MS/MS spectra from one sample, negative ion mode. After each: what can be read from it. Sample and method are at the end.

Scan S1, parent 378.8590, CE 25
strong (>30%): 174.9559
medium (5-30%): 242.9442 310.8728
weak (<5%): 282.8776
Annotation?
Likely inorganic or metal-containing ion. The spectrum may be mixed. Retention 22.1 min.

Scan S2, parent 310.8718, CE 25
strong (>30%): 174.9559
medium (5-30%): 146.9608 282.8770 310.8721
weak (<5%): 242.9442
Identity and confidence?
Likely inorganic or metal-containing ion. The spectrum may be mixed. Retention 22.1 min.

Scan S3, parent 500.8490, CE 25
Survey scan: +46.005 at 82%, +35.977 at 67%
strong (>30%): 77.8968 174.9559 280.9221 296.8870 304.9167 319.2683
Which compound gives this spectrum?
Likely inorganic or metal-containing ion. Retention 22.1 min.

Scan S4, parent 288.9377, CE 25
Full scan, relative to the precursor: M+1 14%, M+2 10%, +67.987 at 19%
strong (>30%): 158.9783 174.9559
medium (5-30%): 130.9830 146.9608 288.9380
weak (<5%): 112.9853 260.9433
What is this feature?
Likely inorganic or metal-containing ion. Retention 22.1 min.

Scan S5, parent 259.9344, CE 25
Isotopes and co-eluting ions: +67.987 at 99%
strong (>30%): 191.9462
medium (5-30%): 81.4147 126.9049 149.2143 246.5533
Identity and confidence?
Likely inorganic or metal-containing ion. A better scan would help confirm this. Retention 22.1 min.

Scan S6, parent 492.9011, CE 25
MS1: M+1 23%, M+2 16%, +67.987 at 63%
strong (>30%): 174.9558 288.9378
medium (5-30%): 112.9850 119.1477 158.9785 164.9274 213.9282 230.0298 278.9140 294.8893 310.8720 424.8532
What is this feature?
Likely inorganic or metal-containing ion. Retention 22.1 min.

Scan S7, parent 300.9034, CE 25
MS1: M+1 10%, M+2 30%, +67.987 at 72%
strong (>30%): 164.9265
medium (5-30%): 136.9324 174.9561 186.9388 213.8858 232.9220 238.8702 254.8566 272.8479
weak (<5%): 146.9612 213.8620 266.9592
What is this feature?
Likely inorganic or metal-containing ion. Retention 22.2 min.

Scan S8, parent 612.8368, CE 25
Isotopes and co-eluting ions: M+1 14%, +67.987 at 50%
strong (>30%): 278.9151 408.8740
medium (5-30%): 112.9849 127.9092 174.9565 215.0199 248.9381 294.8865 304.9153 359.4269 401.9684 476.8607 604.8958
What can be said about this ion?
Likely inorganic or metal-containing ion. Retention 22.1 min.

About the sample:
Sample origin: Homo sapiens
Acquired on: ABI Sciex 6600 TripleTOF
Run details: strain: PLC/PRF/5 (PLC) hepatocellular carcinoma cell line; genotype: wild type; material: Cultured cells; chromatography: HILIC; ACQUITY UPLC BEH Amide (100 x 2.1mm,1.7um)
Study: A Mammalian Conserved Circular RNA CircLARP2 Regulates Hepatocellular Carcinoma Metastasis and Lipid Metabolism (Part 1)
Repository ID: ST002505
